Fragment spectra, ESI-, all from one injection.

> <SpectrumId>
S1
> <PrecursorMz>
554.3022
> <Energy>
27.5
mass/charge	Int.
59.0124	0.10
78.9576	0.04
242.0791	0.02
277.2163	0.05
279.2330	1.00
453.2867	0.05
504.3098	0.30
Tentatively the lipid LPC 18:2 (C26H50NO7P, [M+Cl]-). Confidence 0.70.

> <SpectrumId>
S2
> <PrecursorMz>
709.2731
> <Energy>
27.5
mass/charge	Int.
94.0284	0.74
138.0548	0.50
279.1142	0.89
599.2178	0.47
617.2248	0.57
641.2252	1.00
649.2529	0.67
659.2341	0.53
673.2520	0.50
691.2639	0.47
Mass differences fit H2O to 691.2639, C2H4O2 to 649.2529. Formula candidates: C35H41N4O12- (90% of fragment height). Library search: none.

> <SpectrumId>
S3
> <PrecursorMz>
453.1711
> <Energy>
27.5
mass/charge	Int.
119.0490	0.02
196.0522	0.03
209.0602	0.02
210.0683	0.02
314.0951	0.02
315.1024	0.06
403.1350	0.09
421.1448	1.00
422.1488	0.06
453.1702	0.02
Formula candidates: C20H27FN4O5P- (89% of fragment height). The first would be C20H28FN4O5P as [M-H]-. If C20H27FN4O5P-: main product ions: 421.1448 C19H23FN4O4P-, 403.1350 C19H21FN4O3P-. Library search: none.

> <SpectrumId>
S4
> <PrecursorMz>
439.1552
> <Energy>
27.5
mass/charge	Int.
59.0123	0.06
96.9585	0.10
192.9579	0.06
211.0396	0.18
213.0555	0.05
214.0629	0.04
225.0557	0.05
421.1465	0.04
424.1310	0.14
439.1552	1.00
Mass differences fit H2O to 421.1465. Fragments: 225.0557 C14H9O3-, 213.0555 C13H9O3-. Ion formula probably C28H23O5-.

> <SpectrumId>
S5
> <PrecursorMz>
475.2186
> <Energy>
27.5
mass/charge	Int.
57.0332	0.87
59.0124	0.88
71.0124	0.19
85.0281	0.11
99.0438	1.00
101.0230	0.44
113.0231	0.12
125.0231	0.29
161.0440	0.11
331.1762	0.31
Ion formula probably C22H35O11-. This spectrum alone may not be enough to confirm it.

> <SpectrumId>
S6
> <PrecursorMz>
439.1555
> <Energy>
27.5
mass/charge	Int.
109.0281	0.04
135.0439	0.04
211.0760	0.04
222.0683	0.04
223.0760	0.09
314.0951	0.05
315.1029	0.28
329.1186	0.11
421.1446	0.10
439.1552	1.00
Fragments: 421.1446 C28H21O4-, 329.1186 C22H17O3-, 315.1029 C21H15O3-, 211.0760 C14H11O2-. Ion formula probably C28H23O5-. Confidence 0.82.
Possible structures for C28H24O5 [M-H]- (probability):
- Oc1ccc(CCc2cccc3c2C(c2cc(O)cc(O)c2)C(c2ccc(O)cc2)O3)cc1, p=0.06
- Oc1cc2ccc1Oc1cc(ccc1O)CCc1ccc(c(O)c1)-c1c(O)cccc1CC2, p=0.04
- none of these, p=0.90

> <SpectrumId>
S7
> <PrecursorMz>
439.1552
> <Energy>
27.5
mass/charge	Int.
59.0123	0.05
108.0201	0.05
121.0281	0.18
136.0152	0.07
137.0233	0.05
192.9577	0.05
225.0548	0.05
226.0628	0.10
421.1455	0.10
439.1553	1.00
Mass differences fit H2O to 421.1455. Small ions: 108.0201 C4H2N3O-. No formula scored well. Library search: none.

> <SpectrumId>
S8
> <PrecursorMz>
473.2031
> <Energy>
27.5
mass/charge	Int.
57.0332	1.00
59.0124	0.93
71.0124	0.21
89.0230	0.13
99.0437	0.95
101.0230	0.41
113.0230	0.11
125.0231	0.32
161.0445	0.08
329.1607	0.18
C22H33O11-; most likely C22H34O11 as [M-H]-. No structure assigned.

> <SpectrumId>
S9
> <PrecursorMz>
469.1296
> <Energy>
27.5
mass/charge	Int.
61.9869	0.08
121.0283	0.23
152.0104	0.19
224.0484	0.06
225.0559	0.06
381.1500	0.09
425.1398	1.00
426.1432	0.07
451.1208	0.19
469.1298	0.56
Mass differences fit H2O to 451.1208, CO2 to 425.1398. Peaks explained: 451.1208 C28H19O6-, 425.1398 C27H21O5-. Ion formula probably C28H21O7-. Confidence 0.61.
Possible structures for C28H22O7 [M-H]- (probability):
- COc1ccc(-c2oc3c(O)cc4c(C)c(Cc5ccccc5)c(=O)oc4c3c2CC(=O)O)cc1, p=0.14
- COc1ccc(-c2oc3c(O)c4oc(=O)c(Cc5ccccc5)c(C)c4cc3c2CC(=O)O)cc1, p=0.08
- COc1ccc(-c2oc3ccc4c(=O)c(-c5ccc(OC)cc5)c(C)oc4c3c2CC(=O)O)cc1, p=0.04
- none of these, p=0.74

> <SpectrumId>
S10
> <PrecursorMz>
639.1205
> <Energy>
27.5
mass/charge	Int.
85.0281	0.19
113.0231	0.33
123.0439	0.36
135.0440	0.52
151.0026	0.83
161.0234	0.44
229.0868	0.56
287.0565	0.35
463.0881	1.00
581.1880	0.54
Peaks explained: 463.0881 C21H19O12-, 287.0565 C15H11O6-, 229.0868 C14H13O3-. C27H27O18-; most likely C27H28O18 as [M-H]-. No structure assigned.

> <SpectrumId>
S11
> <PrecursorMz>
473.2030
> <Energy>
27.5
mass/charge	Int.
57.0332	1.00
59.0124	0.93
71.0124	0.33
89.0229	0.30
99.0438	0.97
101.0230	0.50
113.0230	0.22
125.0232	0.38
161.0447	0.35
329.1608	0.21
C22H33O11-; most likely C22H34O11 as [M-H]-. No structure assigned.

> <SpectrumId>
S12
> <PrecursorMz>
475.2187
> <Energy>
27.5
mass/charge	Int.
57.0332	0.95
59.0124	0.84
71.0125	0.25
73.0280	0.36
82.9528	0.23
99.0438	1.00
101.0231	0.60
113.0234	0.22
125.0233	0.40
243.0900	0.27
Ion formula probably C22H35O11-. This spectrum alone may not be enough to confirm it.

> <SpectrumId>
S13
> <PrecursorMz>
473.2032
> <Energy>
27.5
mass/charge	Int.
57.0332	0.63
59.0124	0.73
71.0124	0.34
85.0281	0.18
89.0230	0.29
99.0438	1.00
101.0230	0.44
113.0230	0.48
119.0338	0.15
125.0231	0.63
C22H33O11-; most likely C22H34O11 as [M-H]-. No structure assigned.

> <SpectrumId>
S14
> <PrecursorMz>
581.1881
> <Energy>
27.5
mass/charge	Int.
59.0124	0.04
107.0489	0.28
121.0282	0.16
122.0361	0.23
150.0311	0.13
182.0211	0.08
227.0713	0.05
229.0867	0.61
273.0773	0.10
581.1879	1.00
Small ions: 150.0311 C6H4N3O2-, 122.0361 C5H4N3O-. No formula scored well. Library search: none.

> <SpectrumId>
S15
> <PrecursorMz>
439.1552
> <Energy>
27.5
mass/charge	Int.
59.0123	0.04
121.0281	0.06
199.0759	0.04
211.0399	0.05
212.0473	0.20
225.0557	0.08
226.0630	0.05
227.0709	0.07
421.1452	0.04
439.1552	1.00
Mass differences fit H2O to 421.1452. Peaks explained: 225.0557 C14H9O3-, 211.0399 C13H7O3-. Ion formula C28H23O5-; adduct and structure open.

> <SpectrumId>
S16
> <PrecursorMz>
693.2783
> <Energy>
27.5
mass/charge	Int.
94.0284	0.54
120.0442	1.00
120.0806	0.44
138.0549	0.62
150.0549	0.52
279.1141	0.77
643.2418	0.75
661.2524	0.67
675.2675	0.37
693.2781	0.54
Mass differences fit CH4O to 661.2524. Formula candidates: C35H41N4O11- (87% of fragment height). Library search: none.

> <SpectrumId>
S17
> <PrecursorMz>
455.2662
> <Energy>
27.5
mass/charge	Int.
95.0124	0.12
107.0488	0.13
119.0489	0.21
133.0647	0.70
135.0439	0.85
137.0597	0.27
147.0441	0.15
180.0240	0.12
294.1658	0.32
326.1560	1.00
Formula candidates: C25H35N4O4- (73% of fragment height). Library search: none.

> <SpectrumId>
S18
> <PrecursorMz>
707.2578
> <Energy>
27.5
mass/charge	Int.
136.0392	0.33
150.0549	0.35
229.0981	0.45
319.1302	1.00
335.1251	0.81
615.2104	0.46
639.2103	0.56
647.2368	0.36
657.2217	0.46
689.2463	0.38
Formula candidates: C35H39N4O12- (96% of fragment height). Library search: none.

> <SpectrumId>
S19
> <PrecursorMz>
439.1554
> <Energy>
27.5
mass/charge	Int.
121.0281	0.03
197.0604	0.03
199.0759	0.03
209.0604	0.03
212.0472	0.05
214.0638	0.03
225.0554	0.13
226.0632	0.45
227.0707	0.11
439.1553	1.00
Fragments: 225.0554 C14H9O3-, 197.0604 C13H9O2-. Ion formula probably C28H23O5-. Confidence 0.61.
Possible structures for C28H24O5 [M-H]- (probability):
- Oc1ccc(C=Cc2ccc(OC(c3ccc(O)cc3)C(O)c3ccc(O)cc3)cc2)cc1, p=0.14
- COc1ccc2cc(C(C)C(=O)Oc3cc(O)cc(C=Cc4ccc(O)cc4)c3)ccc2c1, p=0.08
- COc1ccc2cc(C(C)C(=O)Oc3ccc(C=Cc4cc(O)cc(O)c4)cc3)ccc2c1, p=0.07
- none of these, p=0.71

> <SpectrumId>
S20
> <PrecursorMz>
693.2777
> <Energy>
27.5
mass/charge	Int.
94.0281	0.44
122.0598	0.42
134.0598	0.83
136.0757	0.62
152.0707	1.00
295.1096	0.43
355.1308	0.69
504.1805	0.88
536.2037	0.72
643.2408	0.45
Formula candidates: C35H41N4O11- (91% of fragment height). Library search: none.

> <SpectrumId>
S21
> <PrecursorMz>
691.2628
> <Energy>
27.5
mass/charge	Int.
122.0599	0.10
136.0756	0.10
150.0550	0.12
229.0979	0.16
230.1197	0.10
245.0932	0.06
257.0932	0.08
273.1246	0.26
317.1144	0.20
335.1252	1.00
Peaks explained: 335.1252 C16H19N2O6-, 317.1144 C16H17N2O5-, 273.1246 C15H17N2O3-, 229.0979 C13H13N2O2-. Ion formula probably C35H39N4O11-. Confidence 0.51.

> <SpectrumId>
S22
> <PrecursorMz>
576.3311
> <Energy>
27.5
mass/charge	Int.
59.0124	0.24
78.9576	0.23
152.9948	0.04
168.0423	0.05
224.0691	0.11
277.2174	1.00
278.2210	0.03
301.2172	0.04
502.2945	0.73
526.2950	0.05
Peaks explained: 502.2945 C25H45NO7P-, 277.2174 C18H29O2-. C28H51NO9P-; most likely C26H48NO7P as [M+CH3COO]-. No structure assigned. Class: Glycerophospholipids. Confidence 0.85.

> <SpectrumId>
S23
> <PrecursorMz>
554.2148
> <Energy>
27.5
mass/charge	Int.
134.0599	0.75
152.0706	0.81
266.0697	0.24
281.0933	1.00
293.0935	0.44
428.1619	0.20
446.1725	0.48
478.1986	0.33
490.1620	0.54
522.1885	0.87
Assigned ions: 522.1885 C27H28N3O8-, 490.1620 C26H24N3O7-, 478.1986 C26H28N3O6-, 446.1725 C25H24N3O5-, 293.0935 C17H13N2O3-, 281.0933 C16H13N2O3-. C28H32N3O9-; most likely C28H33N3O9 as [M-H]-. No structure assigned. Confidence 0.90.

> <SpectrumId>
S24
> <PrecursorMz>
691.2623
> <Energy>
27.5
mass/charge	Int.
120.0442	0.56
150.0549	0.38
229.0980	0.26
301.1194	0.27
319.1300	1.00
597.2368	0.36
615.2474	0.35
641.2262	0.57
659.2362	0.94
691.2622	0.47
No formula scored well. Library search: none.

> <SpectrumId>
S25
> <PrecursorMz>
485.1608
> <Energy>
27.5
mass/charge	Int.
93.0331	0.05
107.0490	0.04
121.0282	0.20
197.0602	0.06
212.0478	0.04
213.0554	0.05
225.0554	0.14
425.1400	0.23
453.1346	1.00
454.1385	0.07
Mass differences fit C2H4O2 to 425.1400. Main product ions: 453.1346 C28H21O6-, 425.1400 C27H21O5-, 225.0554 C14H9O3-. Ion formula probably C29H25O7-. Confidence 0.62.

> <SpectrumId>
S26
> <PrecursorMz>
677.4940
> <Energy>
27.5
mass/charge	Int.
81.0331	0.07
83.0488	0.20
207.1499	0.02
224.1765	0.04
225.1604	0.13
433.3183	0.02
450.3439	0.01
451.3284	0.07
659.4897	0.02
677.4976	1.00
Fragment formulas: 659.4897 C36H63N6O5-, 433.3183 C24H41N4O3-, 224.1765 C12H22N3O-. Ion formula probably C36H65N6O6-. Confidence 0.81.

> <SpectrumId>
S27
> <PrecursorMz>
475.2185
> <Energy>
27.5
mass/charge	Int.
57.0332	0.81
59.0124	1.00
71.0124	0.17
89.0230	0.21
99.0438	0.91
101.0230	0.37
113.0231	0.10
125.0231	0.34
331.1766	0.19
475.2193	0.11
Ion formula probably C22H35O11-. This spectrum alone may not be enough to confirm it.

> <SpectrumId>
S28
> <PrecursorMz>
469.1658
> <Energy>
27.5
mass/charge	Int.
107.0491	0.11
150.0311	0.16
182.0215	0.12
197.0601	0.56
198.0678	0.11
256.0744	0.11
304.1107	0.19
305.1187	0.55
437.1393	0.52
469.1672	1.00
Small ions: 150.0311 C6H4N3O2-. No formula scored well. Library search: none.

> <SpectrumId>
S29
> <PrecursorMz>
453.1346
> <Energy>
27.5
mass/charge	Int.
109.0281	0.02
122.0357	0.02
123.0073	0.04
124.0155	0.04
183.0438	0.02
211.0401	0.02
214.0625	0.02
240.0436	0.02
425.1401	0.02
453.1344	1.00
Mass differences fit CO to 425.1401. No formula scored well. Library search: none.

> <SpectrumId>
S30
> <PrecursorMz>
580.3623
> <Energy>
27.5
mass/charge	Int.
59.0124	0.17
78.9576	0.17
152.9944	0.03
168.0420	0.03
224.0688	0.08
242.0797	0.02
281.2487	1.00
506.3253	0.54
Assigned ions: 506.3253 C25H49NO7P-, 281.2487 C18H33O2-. Tentatively the lipid LPC 18:1 (C26H52NO7P, [M+CH3COO]-). Confidence 0.58.

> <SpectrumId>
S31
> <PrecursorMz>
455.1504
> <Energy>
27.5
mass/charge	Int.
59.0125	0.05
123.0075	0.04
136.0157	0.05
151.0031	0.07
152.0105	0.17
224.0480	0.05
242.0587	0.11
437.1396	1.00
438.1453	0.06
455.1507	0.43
Ion formula probably C28H23O6-. Confidence 0.61.

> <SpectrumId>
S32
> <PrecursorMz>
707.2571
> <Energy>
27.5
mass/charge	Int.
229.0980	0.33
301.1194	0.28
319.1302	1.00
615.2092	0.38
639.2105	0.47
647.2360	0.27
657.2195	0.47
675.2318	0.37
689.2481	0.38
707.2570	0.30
Mass differences fit H2O to 689.2481, CH4O to 675.2318. No formula scored well. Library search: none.

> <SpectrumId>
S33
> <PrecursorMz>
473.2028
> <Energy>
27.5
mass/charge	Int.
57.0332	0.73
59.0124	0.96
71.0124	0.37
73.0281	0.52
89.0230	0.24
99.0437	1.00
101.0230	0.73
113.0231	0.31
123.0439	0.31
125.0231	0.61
C22H33O11-; most likely C22H34O11 as [M-H]-. No structure assigned.

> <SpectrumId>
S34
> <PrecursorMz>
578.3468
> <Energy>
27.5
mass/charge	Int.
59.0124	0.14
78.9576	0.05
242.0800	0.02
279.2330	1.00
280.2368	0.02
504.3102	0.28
Fragments: 504.3102 C25H47NO7P-, 279.2330 C18H31O2-. Tentatively the lipid LPC 18:2 (C26H50NO7P, [M+CH3COO]-). Confidence 0.50.

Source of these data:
Source given for the study: Marchantia polymorpha
Instrument: Q Exactive
Study: Reference metabolome of Marchantia polymorpha, several tissues, redundant spectra removed
